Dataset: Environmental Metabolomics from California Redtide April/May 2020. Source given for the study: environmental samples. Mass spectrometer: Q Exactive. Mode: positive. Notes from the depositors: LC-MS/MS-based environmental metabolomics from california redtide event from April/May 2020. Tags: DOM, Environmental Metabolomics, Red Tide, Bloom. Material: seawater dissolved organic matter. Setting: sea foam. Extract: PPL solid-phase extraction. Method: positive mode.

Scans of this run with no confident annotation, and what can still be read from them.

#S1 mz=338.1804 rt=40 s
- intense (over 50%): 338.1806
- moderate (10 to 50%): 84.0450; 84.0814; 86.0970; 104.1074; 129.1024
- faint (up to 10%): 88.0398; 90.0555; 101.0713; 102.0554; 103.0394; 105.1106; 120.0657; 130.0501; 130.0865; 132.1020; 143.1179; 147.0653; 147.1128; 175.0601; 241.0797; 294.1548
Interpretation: Candidate ion formulas, none certain: C14H28NO8+ 0.77. Under C14H28NO8+: fragments: 294.1548 C12H24NO7+, 175.0601 C7H11O5+, 147.0653 C6H11O4+, 103.0394 C4H7O3+.

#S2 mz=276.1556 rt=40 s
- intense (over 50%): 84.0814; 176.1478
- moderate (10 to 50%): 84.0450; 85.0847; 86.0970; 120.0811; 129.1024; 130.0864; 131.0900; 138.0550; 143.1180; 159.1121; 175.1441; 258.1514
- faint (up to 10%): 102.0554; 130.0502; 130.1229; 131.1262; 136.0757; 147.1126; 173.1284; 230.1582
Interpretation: By mass alone: 173.1284 C8H17N2O2+, 147.1126 C6H15N2O2+, 143.1180 C7H15N2O+, 138.0550 C7H8NO2+, 136.0757 C8H10NO+, 130.1229 C7H16NO+, 130.0864 C6H12NO2+, 130.0502 C5H8NO3+, 129.1024 C6H13N2O+, 120.0811 C8H10N+, 102.0554 C4H8NO2+, 86.0970 C5H12N+, 84.0814 C5H10N+, 84.0450 C4H6NO+.

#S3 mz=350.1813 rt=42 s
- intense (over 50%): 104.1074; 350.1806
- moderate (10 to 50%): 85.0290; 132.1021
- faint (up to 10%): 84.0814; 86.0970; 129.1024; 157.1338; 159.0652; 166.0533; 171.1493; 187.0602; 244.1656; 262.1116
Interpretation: By mass alone: 132.1021 C6H14NO2+, 104.1074 C5H14NO+, 86.0970 C5H12N+, 85.0290 C4H5O2+. Candidate ion formulas, none certain: C15H28NO8+ 0.35; C16H32NO3S2+ 0.09.
